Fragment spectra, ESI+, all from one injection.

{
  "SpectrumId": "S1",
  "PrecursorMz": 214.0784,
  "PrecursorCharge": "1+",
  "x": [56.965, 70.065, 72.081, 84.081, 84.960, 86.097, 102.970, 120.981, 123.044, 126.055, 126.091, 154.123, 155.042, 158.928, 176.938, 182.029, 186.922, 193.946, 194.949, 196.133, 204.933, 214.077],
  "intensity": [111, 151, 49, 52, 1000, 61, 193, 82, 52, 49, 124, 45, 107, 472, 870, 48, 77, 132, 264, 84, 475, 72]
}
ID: No annotation. tR 77 s.

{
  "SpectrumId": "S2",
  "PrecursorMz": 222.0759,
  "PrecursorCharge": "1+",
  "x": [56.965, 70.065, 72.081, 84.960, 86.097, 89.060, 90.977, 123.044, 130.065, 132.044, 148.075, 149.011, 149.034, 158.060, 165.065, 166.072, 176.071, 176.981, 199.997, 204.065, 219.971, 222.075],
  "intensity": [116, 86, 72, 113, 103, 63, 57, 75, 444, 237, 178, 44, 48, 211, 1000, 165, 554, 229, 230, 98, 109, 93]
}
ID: Ion C11H12NO4+, likely [M+H]+ of C11H11NO4; structure open. tR 77 s.

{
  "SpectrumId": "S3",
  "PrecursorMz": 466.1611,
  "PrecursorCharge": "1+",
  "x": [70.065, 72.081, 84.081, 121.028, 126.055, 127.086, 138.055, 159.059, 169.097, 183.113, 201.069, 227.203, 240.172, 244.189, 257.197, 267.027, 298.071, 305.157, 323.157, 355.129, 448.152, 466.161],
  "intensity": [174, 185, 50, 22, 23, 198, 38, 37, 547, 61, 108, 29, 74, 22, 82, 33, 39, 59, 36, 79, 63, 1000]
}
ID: Losses from the precursor: H2O to 448.152. Small ions: 169.097 C8H13N2O2+, 127.086 C6H11N2O+, 84.081 C5H10N+, 72.081 C4H10N+, 70.065 C4H8N+. Often a marker: 70.065 (proline immonium); isomers are possible. Formula candidates: C25H28N3O2S2+, score 0.37; C19H29N3NaO7S+, score 0.12. tR 78 s.

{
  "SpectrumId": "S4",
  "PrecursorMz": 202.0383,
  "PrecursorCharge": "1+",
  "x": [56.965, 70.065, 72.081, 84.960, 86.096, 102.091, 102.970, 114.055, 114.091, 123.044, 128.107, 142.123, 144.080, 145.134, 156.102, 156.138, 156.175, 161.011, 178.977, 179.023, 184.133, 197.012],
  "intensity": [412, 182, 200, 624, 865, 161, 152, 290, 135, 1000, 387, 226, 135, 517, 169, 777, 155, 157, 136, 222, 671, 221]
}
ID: Small ions: 123.044 C7H7O2+, 114.055 C5H8NO2+, 70.065 C4H8N+. Often a marker: 70.065 (proline immonium); isomers are possible. tR 79 s.

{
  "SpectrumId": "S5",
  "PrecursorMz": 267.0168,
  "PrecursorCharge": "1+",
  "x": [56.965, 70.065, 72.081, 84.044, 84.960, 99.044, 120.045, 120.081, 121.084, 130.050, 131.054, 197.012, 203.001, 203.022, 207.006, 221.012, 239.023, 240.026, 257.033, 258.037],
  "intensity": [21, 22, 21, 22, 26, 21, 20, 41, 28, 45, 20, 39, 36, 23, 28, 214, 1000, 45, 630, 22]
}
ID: Losses from the precursor: CO to 239.023, CH2O2 to 221.012. tR 82 s.

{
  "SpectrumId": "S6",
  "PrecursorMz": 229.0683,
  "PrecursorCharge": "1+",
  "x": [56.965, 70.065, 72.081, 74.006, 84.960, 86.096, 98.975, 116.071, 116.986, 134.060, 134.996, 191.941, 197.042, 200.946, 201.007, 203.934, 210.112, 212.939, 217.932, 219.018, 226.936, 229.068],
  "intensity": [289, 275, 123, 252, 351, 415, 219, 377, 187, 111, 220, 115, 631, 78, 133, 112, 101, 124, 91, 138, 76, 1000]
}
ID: Losses from the precursor: CH4O to 197.042. Small ions: 70.065 C4H8N+. Often a marker: 70.065 (proline immonium); isomers are possible. tR 82 s.

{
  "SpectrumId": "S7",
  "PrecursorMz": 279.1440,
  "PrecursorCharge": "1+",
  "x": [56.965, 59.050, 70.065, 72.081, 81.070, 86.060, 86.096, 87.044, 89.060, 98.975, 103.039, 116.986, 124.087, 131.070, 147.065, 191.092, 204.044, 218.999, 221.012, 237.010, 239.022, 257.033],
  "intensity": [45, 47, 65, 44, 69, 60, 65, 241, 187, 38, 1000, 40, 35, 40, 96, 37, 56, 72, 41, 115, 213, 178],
  "label": ["", "C3H7O+", "", "", "C6H9+", "", "", "C4H7O2+", "C4H9O2+", "", "C4H7O3+", "", "", "C6H11O3+", "C6H11O4+", "", "", "", "", "", "", ""]
}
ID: Ion formula probably C12H23O7+. A better scan would help confirm this. Confidence 0.79. tR 83 s.
Possible structures for C12H22O7 [M+H]+ (probability): 1,4,7,10,13,16-hexaoxacyclooctadecan-2-one, O=C1COCCOCCOCCOCCOCCO1 26%; not listed 74%

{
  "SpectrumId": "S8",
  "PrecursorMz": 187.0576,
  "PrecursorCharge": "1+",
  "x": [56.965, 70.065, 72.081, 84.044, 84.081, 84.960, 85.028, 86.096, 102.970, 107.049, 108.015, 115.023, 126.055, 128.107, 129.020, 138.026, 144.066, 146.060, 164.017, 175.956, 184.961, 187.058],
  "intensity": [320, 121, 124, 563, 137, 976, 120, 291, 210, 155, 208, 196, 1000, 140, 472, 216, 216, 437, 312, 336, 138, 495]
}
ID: Small ions: 84.044 C4H6NO+. Often a marker: 84.044 (glutamate or glutamine fragment); isomers are possible. tR 83 s.

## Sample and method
Organism: Homo sapiens
Mass spectrometer: Q Exactive
Study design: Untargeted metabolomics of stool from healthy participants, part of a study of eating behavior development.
Extract: ethanol-water (9:1)
Method: C18 RP-UHPLC, Q Exactive, positive mode
Clinical group: healthy
Material: stool
Title: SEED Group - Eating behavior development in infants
